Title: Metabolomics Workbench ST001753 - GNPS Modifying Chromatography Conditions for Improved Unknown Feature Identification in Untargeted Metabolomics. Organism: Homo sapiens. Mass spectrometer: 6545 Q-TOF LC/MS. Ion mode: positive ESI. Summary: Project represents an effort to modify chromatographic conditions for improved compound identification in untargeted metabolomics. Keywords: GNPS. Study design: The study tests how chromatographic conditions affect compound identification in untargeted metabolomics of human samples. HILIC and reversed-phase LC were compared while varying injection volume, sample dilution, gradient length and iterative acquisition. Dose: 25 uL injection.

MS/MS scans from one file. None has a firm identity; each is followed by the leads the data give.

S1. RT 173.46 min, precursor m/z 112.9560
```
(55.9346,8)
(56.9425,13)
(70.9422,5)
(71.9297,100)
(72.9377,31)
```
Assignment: Likely inorganic or metal-containing ion. Estimated probability 0.80.

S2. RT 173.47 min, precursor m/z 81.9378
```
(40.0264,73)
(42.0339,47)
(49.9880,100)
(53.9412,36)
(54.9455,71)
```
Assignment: Likely inorganic or metal-containing ion. Estimated probability 0.80.

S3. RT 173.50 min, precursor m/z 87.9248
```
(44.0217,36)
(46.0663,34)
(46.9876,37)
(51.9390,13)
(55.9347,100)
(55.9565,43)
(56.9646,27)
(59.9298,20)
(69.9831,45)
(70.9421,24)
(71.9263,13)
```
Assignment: Likely inorganic or metal-containing ion. Estimated probability 0.65.

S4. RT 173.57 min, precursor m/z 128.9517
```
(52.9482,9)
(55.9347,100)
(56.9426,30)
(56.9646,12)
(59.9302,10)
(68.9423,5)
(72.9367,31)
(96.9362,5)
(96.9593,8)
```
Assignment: Likely inorganic or metal-containing ion. Estimated probability 0.80.

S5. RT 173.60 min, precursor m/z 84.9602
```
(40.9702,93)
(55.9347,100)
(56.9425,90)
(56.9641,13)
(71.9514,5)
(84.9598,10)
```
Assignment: Likely inorganic or metal-containing ion. Estimated probability 0.80.

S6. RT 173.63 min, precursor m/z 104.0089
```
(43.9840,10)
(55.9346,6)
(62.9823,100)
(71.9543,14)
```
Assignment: Likely inorganic or metal-containing ion. Estimated probability 0.80.

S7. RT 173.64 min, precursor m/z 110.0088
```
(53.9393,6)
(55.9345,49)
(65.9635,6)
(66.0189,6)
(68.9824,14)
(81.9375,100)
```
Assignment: Likely inorganic or metal-containing ion. Estimated probability 0.80.

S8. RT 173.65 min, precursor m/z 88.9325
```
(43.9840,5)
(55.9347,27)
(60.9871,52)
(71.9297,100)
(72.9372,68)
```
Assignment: Likely inorganic or metal-containing ion. Estimated probability 0.80.
